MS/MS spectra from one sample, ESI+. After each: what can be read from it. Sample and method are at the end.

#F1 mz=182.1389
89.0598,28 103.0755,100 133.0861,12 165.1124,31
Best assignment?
Likely Triethylene glycol monomethyl ether, COCCOCCOCCO (C7H16O4, [M+NH4]+). Likely class: Organooxygen compounds. Confidence 0.80. tR 122 s.
Chance of each structure for C7H16O4 [M+NH4]+: Triethylene glycol monomethyl ether, COCCOCCOCCO 0.80; none of these 0.20
Assigned peaks: 165.1124 C7H17O4+ (NH3 lost); 103.0755 C5H11O2+ (piece *CCOCCOC); 89.0598 C4H9O2+ (C3H11NO2 lost)

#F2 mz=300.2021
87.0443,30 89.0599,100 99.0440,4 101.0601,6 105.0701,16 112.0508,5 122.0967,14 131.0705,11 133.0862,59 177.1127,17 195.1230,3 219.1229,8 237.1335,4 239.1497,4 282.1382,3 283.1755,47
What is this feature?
Likely Hexaethylene glycol, OCCOCCOCCOCCOCCOCCO (C12H26O7, [M+NH4]+). Confidence 0.74. tR 123 s.
Chance of each structure for C12H26O7 [M+NH4]+: Hexaethylene glycol, OCCOCCOCCOCCOCCOCCO 0.74; none of these 0.26
Assigned peaks: 283.1755 C12H27O7+ (NH3 lost); 239.1497 C10H23O6+ (piece *OCCOCCOCCOCCOCCO); 237.1335 C10H21O6+ (piece *OCCOCCOCCOCCOCCO); 219.1229 C10H19O5+ (C2H11NO2 lost); 131.0705 C6H11O3+; 105.0701 C8H9+; 101.0601 C5H9O2+; 99.0440 C5H7O2+; 89.0599 C4H9O2+ (piece *CCOCCO); 87.0443 C4H7O2+

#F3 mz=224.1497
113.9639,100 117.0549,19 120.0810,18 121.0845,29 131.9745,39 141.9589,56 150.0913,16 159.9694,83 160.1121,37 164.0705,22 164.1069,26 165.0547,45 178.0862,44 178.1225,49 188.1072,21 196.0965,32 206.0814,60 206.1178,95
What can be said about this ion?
Unknown. tR 126 s.

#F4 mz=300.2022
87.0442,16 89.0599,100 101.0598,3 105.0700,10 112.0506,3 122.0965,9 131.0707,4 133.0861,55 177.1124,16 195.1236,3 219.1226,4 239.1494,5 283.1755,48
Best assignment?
Likely Hexaethylene glycol, OCCOCCOCCOCCOCCOCCO (C12H26O7, [M+NH4]+). Likely class: Organooxygen compounds. Confidence 0.75. tR 129 s.
Chance of each structure for C12H26O7 [M+NH4]+: Hexaethylene glycol, OCCOCCOCCOCCOCCOCCO 0.75; none of these 0.25
Assigned peaks: 283.1755 C12H27O7+ (NH3 lost); 239.1494 C10H23O6+ (piece *OCCOCCOCCOCCOCCO); 219.1226 C10H19O5+ (C2H11NO2 lost); 131.0707 C6H11O3+; 105.0700 C8H9+; 89.0599 C4H9O2+ (piece *CCOCCO); 87.0442 C4H7O2+

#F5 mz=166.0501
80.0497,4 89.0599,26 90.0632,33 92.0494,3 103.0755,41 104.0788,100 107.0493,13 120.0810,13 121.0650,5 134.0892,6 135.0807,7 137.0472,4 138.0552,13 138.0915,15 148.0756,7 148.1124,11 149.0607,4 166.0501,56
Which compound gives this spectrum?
Composition C8H8NO3+; not identified further. This scan alone may not settle the call. Much of the strong signal is not assigned to this ion. tR 130 s.

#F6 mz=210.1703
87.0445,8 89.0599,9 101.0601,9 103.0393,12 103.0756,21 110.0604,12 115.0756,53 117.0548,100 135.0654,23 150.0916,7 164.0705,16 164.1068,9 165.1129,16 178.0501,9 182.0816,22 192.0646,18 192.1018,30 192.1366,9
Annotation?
Composition C9H24NO4+; not identified further. This scan alone may not settle the call. tR 130 s.

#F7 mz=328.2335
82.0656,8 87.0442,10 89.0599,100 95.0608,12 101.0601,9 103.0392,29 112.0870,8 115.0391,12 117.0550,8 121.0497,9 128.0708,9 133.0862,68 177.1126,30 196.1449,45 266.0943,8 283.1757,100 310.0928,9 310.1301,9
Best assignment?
[M+NH4]+ of C14H30O7; best candidate, uncertain: CCOCCOCCOCCOCCOCCOCCO. Likely class: Organooxygen compounds. Confidence 0.55. tR 131 s.
Chance of each structure for C14H30O7 [M+NH4]+: CCOCCOCCOCCOCCOCCOCCO 0.55; none of these 0.45
Assigned peaks: 283.1757 C12H27O7+ (C2H7N lost); 177.1126 C8H17O4+; 121.0497 C4H9O4+; 117.0550 C5H9O3+; 115.0391 C5H7O3+; 103.0392 C4H7O3+; 101.0601 C5H9O2+; 89.0599 C4H9O2+; 87.0442 C4H7O2+

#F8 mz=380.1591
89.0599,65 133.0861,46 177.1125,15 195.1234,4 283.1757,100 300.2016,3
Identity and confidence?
[M+NH4]+ of C12H26O10S; best candidate, uncertain: O=S(=O)(O)OCCOCCOCCOCCOCCOCCO. Likely class: Organic sulfuric acids and derivatives. Confidence 0.63. tR 135 s.
Chance of each structure for C12H26O10S [M+NH4]+: O=S(=O)(O)OCCOCCOCCOCCOCCOCCO 0.63; none of these 0.37
Assigned peaks: 283.1757 C12H27O7+ (H3NO3S lost); 177.1125 C8H17O4+; 89.0599 C4H9O2+

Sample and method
Source given for the study: environmental samples
MS platform: Q Exactive
Sample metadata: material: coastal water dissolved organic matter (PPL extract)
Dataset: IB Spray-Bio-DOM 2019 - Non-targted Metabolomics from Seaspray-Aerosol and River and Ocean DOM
